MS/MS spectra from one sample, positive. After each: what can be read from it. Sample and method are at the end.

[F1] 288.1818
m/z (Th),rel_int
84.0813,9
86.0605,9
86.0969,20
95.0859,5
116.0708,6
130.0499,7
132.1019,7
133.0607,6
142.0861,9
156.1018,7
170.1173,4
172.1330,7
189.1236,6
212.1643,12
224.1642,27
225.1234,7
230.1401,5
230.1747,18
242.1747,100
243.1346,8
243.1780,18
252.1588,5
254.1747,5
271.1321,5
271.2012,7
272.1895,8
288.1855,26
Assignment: Small ions: 132.1019 C6H14NO2+, 130.0499 C5H8NO3+, 116.0708 C5H10NO2+, 95.0859 C7H11+, 86.0969 C5H12N+, 86.0605 C4H8NO+, 84.0813 C5H10N+. Possible markers: 86.0969 (leucine or isoleucine immonium). RT 109 s.

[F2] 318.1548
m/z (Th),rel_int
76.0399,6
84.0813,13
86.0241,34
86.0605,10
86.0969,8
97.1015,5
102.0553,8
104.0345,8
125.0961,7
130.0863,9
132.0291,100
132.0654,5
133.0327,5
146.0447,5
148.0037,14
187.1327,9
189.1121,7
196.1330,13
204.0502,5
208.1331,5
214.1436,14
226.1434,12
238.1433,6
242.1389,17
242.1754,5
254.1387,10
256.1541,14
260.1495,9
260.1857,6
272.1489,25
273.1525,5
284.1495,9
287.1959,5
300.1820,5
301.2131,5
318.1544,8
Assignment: C14H24NO7+; most likely C14H23NO7 as [M+H]+. No structure assigned. Likely class: Carboxylic acids and derivatives. (p = 0.81). RT 115 s.
Peak assignments: 76.0399: C2H6NO2+; 84.0813: C5H10N+; 86.0241: C3H4NO2+; 86.0605: C4H8NO+; 86.0969: C5H12N+; 97.1015: C7H13+; 102.0553: C4H8NO2+; 104.0345: C3H6NO3+; 130.0863: C6H12NO2+; 132.0291: C4H6NO4+; 132.0654: C5H10NO3+; 146.0447: C5H8NO4+; 187.1327: C10H19O3+; 189.1121: C9H17O4+; 196.1330: C11H18NO2+; 204.0502: C7H10NO6+; 208.1331: C12H18NO2+; 214.1436: C11H20NO3+; 226.1434: C12H20NO3+; 238.1433: C13H20NO3+; 242.1389: C12H20NO4+; 254.1387: C13H20NO4+; 256.1541: C13H22NO4+; 260.1495: C12H22NO5+; 272.1489: C13H22NO5+; 318.1544: precursor

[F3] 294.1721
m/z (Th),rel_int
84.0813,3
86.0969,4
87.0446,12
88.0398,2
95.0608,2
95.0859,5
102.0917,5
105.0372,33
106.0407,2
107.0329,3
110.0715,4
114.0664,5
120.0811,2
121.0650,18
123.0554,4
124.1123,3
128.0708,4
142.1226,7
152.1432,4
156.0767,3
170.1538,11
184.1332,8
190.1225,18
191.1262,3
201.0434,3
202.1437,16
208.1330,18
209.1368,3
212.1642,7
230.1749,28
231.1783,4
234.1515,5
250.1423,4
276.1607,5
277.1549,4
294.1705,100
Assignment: Mass differences fit C2H4O2 to 234.1515. Small ions: 152.1432 C10H18N+, 142.1226 C8H16NO+, 128.0708 C6H10NO2+, 124.1123 C8H14N+, 121.0650 C8H9O+, 120.0811 C8H10N+, 110.0715 C5H8N3+, 102.0917 C5H12NO+, 95.0859 C7H11+, 95.0608 C5H7N2+, 88.0398 C3H6NO2+, 87.0446 C4H7O2+, 86.0969 C5H12N+, 84.0813 C5H10N+. Tentative formulas, best first: C13H28NO4S+ (86% of fragment height). RT 108 s.

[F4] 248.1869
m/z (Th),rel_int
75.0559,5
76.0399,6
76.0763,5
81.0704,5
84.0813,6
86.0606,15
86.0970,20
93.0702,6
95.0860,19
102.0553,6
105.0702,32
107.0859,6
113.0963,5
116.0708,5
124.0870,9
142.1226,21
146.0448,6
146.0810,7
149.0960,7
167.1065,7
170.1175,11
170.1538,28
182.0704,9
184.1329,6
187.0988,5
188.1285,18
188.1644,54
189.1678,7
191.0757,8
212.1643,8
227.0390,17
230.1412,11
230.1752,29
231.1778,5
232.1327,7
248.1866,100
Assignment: Small ions: 146.0810 C6H12NO3+, 142.1226 C8H16NO+, 124.0870 C6H10N3+, 116.0708 C5H10NO2+, 113.0963 C7H13O+, 102.0553 C4H8NO2+, 86.0970 C5H12N+, 86.0606 C4H8NO+, 84.0813 C5H10N+, 76.0763 C3H10NO+, 76.0399 C2H6NO2+. Possible markers: 86.0970 (leucine or isoleucine immonium). RT 105 s.

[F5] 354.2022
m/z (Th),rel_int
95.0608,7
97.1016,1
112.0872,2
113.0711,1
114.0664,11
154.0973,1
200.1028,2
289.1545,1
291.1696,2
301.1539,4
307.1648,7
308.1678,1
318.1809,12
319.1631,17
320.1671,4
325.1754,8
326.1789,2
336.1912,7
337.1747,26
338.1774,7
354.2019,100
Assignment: The ion is C17H28N3O5+. (p = 0.92). RT 104 s.
Peak assignments: 95.0608: C5H7N2+; 97.1016: C7H13+; 112.0872: C5H10N3+; 113.0711: C5H9N2O+; 114.0664: C4H8N3O+; 154.0973: C7H12N3O+; 200.1028: C8H14N3O3+; 289.1545: C16H21N2O3+; 291.1696: C16H23N2O3+; 301.1539: C17H21N2O3+; 307.1648: C16H23N2O4+; 318.1809: C17H24N3O3+; 325.1754: C16H25N2O5+; 336.1912: C17H26N3O4+; 354.2019: precursor

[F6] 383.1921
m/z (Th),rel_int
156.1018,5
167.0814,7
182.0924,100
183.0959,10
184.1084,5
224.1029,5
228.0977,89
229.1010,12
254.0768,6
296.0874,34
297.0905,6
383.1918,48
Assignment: C17H27N4O6+; most likely C17H26N4O6 as [M+H]+. No structure assigned. (p = 0.76). RT 108 s.
Peak assignments: 156.1018: C8H14NO2+; 167.0814: C8H11N2O2+; 182.0924: C8H12N3O2+; 184.1084: C8H14N3O2+; 224.1029: C10H14N3O3+; 228.0977: C9H14N3O4+; 254.0768: C10H12N3O5+; 296.0874: C12H14N3O6+; 383.1918: precursor

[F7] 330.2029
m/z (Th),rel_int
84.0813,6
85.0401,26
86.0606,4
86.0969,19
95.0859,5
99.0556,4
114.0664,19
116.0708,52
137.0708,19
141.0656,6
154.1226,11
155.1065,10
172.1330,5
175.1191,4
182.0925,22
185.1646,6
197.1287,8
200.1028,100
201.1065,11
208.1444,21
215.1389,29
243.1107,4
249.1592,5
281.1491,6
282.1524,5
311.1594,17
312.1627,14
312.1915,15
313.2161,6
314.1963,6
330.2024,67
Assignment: Ion formula probably C15H28N3O5+. This spectrum alone may not be enough to confirm it. (p = 0.59). RT 108 s.
Peak assignments: 84.0813: C5H10N+; 85.0401: C3H5N2O+; 86.0606: C4H8NO+; 86.0969: C5H12N+; 95.0859: C7H11+; 99.0556: C4H7N2O+; 114.0664: C4H8N3O+; 116.0708: C5H10NO2+; 137.0708: C7H9N2O+; 141.0656: C6H9N2O2+; 154.1226: C9H16NO+; 155.1065: C9H15O2+; 172.1330: C9H18NO2+; 182.0925: C8H12N3O2+; 185.1646: C10H21N2O+; 197.1287: C10H17N2O2+; 200.1028: C8H14N3O3+; 208.1444: C11H18N3O+; 215.1389: C10H19N2O3+; 249.1592: C14H21N2O2+; 281.1491: C14H21N2O4+; 312.1915: C15H26N3O4+; 330.2024: precursor
Possible structures for C15H27N3O5 [M+H]+ (probability): Thr-Pro-Ile, CCC(C)C(NC(=O)C1CCCN1C(=O)C(N)C(C)O)C(=O)O (0.16); Thr-Pro-Leu, CC(C)CC(NC(=O)C1CCCN1C(=O)C(N)C(C)O)C(=O)O (0.03); other (0.81)

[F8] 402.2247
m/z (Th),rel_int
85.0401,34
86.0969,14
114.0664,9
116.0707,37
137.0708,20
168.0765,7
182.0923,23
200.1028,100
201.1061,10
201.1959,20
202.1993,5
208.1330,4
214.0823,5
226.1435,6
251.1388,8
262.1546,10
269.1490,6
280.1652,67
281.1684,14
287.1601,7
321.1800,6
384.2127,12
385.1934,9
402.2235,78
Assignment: Small ions: 168.0765 C7H10N3O2+, 116.0707 C5H10NO2+, 114.0664 C4H8N3O+, 86.0969 C5H12N+, 85.0401 C3H5N2O+. Tentative formulas, best first: C18H32N3O7+ (84% of fragment height). RT 112 s.

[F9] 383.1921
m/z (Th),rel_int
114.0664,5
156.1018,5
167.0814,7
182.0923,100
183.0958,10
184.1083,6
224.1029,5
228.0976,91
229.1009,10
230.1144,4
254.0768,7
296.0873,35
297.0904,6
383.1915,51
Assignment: C17H27N4O6+; most likely C17H26N4O6 as [M+H]+. No structure assigned. (p = 0.76). RT 114 s.
Peak assignments: 114.0664: C4H8N3O+; 156.1018: C8H14NO2+; 167.0814: C8H11N2O2+; 182.0923: C8H12N3O2+; 184.1083: C8H14N3O2+; 224.1029: C10H14N3O3+; 228.0976: C9H14N3O4+; 230.1144: C9H16N3O4+; 254.0768: C10H12N3O5+; 296.0873: C12H14N3O6+; 383.1915: precursor

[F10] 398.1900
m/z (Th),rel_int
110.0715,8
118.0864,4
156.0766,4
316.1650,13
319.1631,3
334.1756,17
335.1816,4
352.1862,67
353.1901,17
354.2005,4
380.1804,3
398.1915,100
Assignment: Ion formula probably C18H28N3O7+. (p = 0.64). RT 110 s.
Peak assignments: 110.0715: C5H8N3+; 118.0864: C5H12NO2+; 156.0766: C6H10N3O2+; 316.1650: C17H22N3O3+; 334.1756: C17H24N3O4+; 352.1862: C17H26N3O5+; 398.1915: precursor

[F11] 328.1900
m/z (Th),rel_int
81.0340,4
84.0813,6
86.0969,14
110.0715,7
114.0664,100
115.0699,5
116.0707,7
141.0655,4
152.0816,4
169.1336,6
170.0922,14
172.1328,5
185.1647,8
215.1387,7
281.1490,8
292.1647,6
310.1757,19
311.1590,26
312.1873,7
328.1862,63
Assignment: Small ions: 169.1336 C9H17N2O+, 116.0707 C5H10NO2+, 114.0664 C4H8N3O+, 110.0715 C5H8N3+, 86.0969 C5H12N+, 84.0813 C5H10N+. Tentative formulas, best first: C14H27N5O2P+ (69% of fragment height). If right, neutral C14H26N5O2P, [M+H]+. RT 113 s.

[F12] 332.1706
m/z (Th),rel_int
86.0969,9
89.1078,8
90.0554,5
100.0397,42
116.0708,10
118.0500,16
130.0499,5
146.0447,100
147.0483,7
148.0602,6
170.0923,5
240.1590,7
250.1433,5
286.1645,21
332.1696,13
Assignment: C15H26NO7+; most likely C15H25NO7 as [M+H]+. No structure assigned. Likely class: Carboxylic acids and derivatives. (p = 0.77). RT 112 s.
Peak assignments: 86.0969: C5H12N+; 90.0554: C3H8NO2+; 100.0397: C4H6NO2+; 116.0708: C5H10NO2+; 118.0500: C4H8NO3+; 130.0499: C5H8NO3+; 146.0447: C5H8NO4+; 148.0602: C5H10NO4+; 240.1590: C13H22NO3+; 250.1433: C14H20NO3+; 286.1645: C14H24NO5+; 332.1696: precursor

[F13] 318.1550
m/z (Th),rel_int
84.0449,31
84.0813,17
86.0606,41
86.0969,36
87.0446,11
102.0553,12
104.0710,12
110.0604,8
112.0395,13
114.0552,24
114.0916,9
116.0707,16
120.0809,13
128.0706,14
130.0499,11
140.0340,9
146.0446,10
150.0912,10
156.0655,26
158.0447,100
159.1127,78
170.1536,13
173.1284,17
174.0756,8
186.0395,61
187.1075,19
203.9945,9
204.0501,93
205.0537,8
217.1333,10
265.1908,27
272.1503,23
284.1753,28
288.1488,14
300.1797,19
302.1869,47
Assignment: Ion formula probably C14H24NO7+. (p = 0.64). RT 103 s.
Peak assignments: 84.0449: C4H6NO+; 84.0813: C5H10N+; 86.0606: C4H8NO+; 86.0969: C5H12N+; 87.0446: C4H7O2+; 102.0553: C4H8NO2+; 104.0710: C4H10NO2+; 110.0604: C6H8NO+; 112.0395: C5H6NO2+; 114.0552: C5H8NO2+; 114.0916: C6H12NO+; 116.0707: C5H10NO2+; 120.0809: C8H10N+; 128.0706: C6H10NO2+; 130.0499: C5H8NO3+; 140.0340: C6H6NO3+; 146.0446: C5H8NO4+; 150.0912: C9H12NO+; 156.0655: C7H10NO3+; 158.0447: C6H8NO4+; 170.1536: C10H20NO+; 174.0756: C7H12NO4+; 186.0395: C7H8NO5+; 204.0501: C7H10NO6+; 272.1503: C13H22NO5+

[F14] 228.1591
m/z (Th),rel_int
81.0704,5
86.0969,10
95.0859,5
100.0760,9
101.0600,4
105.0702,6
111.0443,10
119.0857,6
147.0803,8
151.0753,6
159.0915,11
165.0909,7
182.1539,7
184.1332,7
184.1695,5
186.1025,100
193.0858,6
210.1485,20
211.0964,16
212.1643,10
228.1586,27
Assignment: Ion formula probably C12H22NO3+. Much of the strong signal is not assigned to this ion. RT 105 s.

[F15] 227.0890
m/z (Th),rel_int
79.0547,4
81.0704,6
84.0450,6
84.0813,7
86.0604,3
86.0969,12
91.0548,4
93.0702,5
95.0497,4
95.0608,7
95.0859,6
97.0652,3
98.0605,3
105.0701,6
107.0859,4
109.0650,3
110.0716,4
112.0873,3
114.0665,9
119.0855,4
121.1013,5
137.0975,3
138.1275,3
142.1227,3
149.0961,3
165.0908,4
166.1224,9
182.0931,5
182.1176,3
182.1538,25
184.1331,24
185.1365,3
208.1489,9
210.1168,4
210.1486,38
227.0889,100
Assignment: Small ions: 114.0665 C4H8N3O+, 112.0873 C5H10N3+, 110.0716 C5H8N3+, 98.0605 C5H8NO+, 97.0652 C6H9O+, 95.0859 C7H11+, 95.0608 C5H7N2+, 91.0548 C7H7+, 86.0604 C4H8NO+, 84.0813 C5H10N+, 84.0450 C4H6NO+, 81.0704 C6H9+. Possible markers: 84.0813 (lysine or pipecolate immonium), 84.0450 (glutamate or glutamine fragment). RT 110 s.

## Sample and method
Species named by the depositors: Homo sapiens
MS platform: Q Exactive
Preparation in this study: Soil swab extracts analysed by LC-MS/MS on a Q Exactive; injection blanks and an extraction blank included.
Sample: health: post rupture; material: soil beneath corpse left hip; time: 14 days since placement; setting: pine forest; treatment: corpse decomposition
Study: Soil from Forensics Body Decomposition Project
Tags: Corpse, Swab, Decomposition
